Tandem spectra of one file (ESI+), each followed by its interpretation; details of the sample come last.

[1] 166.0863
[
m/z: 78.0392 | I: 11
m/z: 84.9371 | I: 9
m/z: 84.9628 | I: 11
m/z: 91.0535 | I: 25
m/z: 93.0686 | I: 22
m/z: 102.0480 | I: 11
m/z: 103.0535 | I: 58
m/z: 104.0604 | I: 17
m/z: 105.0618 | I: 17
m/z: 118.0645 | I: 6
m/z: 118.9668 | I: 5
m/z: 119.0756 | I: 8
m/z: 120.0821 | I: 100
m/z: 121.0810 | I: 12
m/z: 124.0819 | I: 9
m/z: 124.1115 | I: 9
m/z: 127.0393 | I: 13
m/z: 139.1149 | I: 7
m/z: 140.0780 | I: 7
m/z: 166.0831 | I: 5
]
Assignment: The ion is C9H12NO2+. This scan alone may not settle the call. Elutes at 1.3 min.

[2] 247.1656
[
m/z: 107.0614 | I: 16 "C6H7N2+ (C6H12N4 lost)"
m/z: 108.0618 | I: 9
m/z: 124.0879 | I: 100 "C6H10N3+ (C6H9N3 lost)"
m/z: 124.9104 | I: 8
m/z: 126.0553 | I: 8
m/z: 138.1014 | I: 12 "C7H12N3+ (C5H7N3 lost)"
m/z: 148.0882 | I: 14
m/z: 149.1027 | I: 10
m/z: 150.0998 | I: 9
m/z: 150.9658 | I: 9
m/z: 154.0750 | I: 9
m/z: 163.1003 | I: 8
m/z: 165.1180 | I: 9
m/z: 166.1156 | I: 18
m/z: 177.0664 | I: 8
m/z: 185.1009 | I: 10
m/z: 192.1212 | I: 10
m/z: 202.1369 | I: 10
m/z: 203.1162 | I: 8
m/z: 204.1202 | I: 8
m/z: 206.1139 | I: 8
m/z: 206.1466 | I: 11
]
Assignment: Ion formula probably C12H19N6+. Elutes at 12.4 min.

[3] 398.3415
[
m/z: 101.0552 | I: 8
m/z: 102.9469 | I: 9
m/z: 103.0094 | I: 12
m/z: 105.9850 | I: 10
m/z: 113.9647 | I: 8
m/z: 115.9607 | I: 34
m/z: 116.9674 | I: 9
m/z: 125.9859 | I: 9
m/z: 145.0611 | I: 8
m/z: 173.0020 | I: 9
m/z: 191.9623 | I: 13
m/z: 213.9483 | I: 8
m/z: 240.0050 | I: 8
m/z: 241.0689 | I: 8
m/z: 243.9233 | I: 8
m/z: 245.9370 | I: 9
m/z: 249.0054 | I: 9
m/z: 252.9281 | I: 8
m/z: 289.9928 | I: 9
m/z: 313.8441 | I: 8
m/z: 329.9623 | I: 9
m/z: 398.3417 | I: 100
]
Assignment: Ion formula probably C27H44NO+. Elutes at 5.8 min.

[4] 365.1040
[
m/z: 85.0330 | I: 11
m/z: 97.0306 | I: 11
m/z: 134.0977 | I: 7
m/z: 137.0773 | I: 9
m/z: 146.9398 | I: 6
m/z: 174.9663 | I: 12
m/z: 177.0344 | I: 7
m/z: 185.0396 | I: 18
m/z: 190.9953 | I: 9
m/z: 191.0503 | I: 7
m/z: 200.9735 | I: 7
m/z: 203.0511 | I: 100 "C6H12NaO6+ (C6H10O5 lost)"
m/z: 210.0199 | I: 9
m/z: 228.9656 | I: 8
m/z: 238.9280 | I: 6
m/z: 241.0318 | I: 7
m/z: 246.9701 | I: 7
m/z: 251.9792 | I: 7
m/z: 255.9336 | I: 7
m/z: 319.1749 | I: 7
m/z: 341.1930 | I: 7
m/z: 365.1036 | I: 56 "C12H22NaO11+ precursor"
]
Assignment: Ion formula probably C12H22NaO11+. This scan alone may not settle the call. Elutes at 0.3 min.

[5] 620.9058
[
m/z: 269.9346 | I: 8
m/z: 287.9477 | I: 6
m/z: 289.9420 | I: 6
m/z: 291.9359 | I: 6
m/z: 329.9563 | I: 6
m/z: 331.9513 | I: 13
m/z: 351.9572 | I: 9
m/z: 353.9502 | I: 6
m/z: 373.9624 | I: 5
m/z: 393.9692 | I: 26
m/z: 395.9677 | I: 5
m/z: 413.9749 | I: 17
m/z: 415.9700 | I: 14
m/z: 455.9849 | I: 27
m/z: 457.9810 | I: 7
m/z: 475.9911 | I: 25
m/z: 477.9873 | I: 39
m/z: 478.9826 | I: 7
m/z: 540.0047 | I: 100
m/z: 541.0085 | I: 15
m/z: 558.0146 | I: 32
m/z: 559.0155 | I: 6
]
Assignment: Likely inorganic or metal-containing ion. Elutes at 1.3 min.

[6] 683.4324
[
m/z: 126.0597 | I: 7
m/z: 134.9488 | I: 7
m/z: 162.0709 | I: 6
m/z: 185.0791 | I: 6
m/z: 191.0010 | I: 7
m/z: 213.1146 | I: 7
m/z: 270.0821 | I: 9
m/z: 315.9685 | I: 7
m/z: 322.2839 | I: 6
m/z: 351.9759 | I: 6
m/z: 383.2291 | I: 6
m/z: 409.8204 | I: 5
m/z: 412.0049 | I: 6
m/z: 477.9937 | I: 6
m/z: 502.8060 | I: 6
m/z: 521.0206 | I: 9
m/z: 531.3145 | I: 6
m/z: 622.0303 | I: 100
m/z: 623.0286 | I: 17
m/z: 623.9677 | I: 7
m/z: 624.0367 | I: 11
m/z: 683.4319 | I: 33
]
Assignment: The ion is C35H64NaO11+. Another ion of the same compound would help confirm this. Much of the strong signal is not assigned to this ion. Elutes at 9.5 min.

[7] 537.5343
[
m/z: 122.9449 | I: 5
m/z: 141.9885 | I: 3
m/z: 150.0560 | I: 4
m/z: 171.1166 | I: 3
m/z: 186.0624 | I: 4
m/z: 203.0453 | I: 4
m/z: 205.0989 | I: 3
m/z: 223.0653 | I: 4
m/z: 254.2439 | I: 3
m/z: 281.2945 | I: 10 "C18H37N2+"
m/z: 282.2791 | I: 100 "C18H36NO+"
m/z: 283.2815 | I: 26
m/z: 283.3333 | I: 4
m/z: 284.2848 | I: 4
m/z: 285.8076 | I: 3
m/z: 299.3039 | I: 23 "C18H39N2O+"
m/z: 300.3077 | I: 9
m/z: 307.1841 | I: 4
m/z: 309.3240 | I: 4 "C20H41N2+"
m/z: 335.0075 | I: 4
m/z: 535.3275 | I: 6
m/z: 537.5363 | I: 3 "C34H69N2O2+ precursor"
]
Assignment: C34H69N2O2+; most likely C34H68N2O2 as [M+H]+. No structure assigned. This scan alone may not settle the call. Elutes at 12.6 min.
Ranked candidates for C34H68N2O2 [M+H]+: N-[2-(hexadecanoylamino)ethyl]hexadecanamide, CCCCCCCCCCCCCCCC(=O)NCCNC(=O)CCCCCCCCCCCCCCC: 27%; 2-hexyl-N-[2-(2-hexyldecanoylamino)ethyl]decanamide, CCCCCCCCC(CCCCCC)C(=O)NCCNC(=O)C(CCCCCC)CCCCCCCC: 3%; something else: 70%

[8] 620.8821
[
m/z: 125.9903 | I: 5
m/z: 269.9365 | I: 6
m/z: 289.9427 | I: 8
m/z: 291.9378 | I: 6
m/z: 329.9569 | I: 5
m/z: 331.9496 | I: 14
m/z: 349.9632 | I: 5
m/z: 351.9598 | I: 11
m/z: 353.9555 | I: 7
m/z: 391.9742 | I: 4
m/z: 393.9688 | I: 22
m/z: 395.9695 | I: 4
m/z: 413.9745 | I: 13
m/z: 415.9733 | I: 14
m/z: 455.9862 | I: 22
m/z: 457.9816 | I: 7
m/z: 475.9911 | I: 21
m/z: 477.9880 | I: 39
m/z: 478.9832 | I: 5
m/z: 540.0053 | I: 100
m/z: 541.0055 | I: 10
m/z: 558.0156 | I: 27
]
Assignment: Likely inorganic or metal-containing ion. Elutes at 1.5 min.

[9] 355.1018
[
m/z: 83.0493 | I: 3
m/z: 89.0421 | I: 4
m/z: 117.0346 | I: 8 "C8H5O+"
m/z: 118.0429 | I: 2
m/z: 135.0434 | I: 20 "C8H7O2+"
m/z: 136.0438 | I: 3
m/z: 136.9052 | I: 3
m/z: 145.0284 | I: 17 "C9H5O2+"
m/z: 145.0563 | I: 6
m/z: 146.0339 | I: 3
m/z: 162.9956 | I: 3
m/z: 163.0391 | I: 100 "C9H7O3+ caffeoyl acylium"
m/z: 164.0415 | I: 8
m/z: 165.0422 | I: 2
m/z: 181.0491 | I: 3
m/z: 182.0940 | I: 3
m/z: 186.0107 | I: 3
m/z: 193.0480 | I: 2
m/z: 208.9436 | I: 3
m/z: 282.0970 | I: 2
m/z: 312.1767 | I: 2
m/z: 332.0222 | I: 2
]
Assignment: [M+H]+ of C16H18O9, probably Chlorogenic Acid, O=C(C=Cc1ccc(O)c(O)c1)OC1CC(O)(C(=O)O)CC(O)C1O. Class: Cinnamic acids and derivatives. Elutes at 4.2 min.
Ranked candidates for C16H18O9 [M+H]+: Chlorogenic Acid, O=C(C=Cc1ccc(O)c(O)c1)OC1CC(O)(C(=O)O)CC(O)C1O: 84%; Cryptochlorogenic acid, O=C(C=Cc1ccc(O)c(O)c1)OC1C(O)CC(O)(C(=O)O)CC1O: 4%; something else: 12%

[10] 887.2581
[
m/z: 140.9855 | I: 5
m/z: 168.0764 | I: 4
m/z: 175.0348 | I: 5
m/z: 271.0591 | I: 100 "C15H11O5+"
m/z: 272.0601 | I: 22
m/z: 282.0169 | I: 4
m/z: 355.9858 | I: 4
m/z: 377.1536 | I: 4 "C27H21O2+"
m/z: 408.8907 | I: 4
m/z: 415.0994 | I: 5
m/z: 433.1148 | I: 11 "C21H21O10+"
m/z: 434.1198 | I: 6
m/z: 435.1235 | I: 4 "C28H19O5+"
m/z: 569.8500 | I: 4
m/z: 619.8267 | I: 5
m/z: 644.0290 | I: 5
m/z: 654.6115 | I: 4
m/z: 716.7356 | I: 4
m/z: 725.2053 | I: 12 "C36H37O16+ (C6H10O5 lost)"
m/z: 726.2042 | I: 10
m/z: 750.9308 | I: 4
m/z: 870.9375 | I: 4
]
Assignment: Tentatively Pelargonidin 3-(4'''-p-coumarylrutinoside)-5-glucoside, CC1OC(OCC2OC(Oc3cc4c(OC5OC(CO)C(O)C(O)C5O)cc(O)cc4[o+]c3-c3ccc(O)cc3)C(O)C(O)C2O)C(O)C(O)C1OC(=O)C=Cc1ccc(O)cc1 or a related isomer (C42H47O21, [M]+). Elutes at 5.0 min.
Ranked candidates: Pelargonidin 3-(4'''-p-coumarylrutinoside)-5-glucoside, CC1OC(OCC2OC(Oc3cc4c(OC5OC(CO)C(O)C(O)C5O)cc(O)cc4[o+]c3-c3ccc(O)cc3)C(O)C(O)C2O)C(O)C(O)C1OC(=O)C=Cc1ccc(O)cc1 as [M]+: 20%; CC1OC(OCC2OC(Oc3cc4c(OC5OC(CO)C(O)C(O)C5O)cc(=O)cc-4oc3-c3ccc(O)cc3)C(O)C(OC(=O)C=Cc3ccc(O)cc3)C2O)C(O)C(O)C1O as [M+H]+: 4%; something else: 76%

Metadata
Instrument: maXis Impact
Sample metadata: run type: blank; method: C18 reversed-phase, positive polarity, maXis Impact
Project: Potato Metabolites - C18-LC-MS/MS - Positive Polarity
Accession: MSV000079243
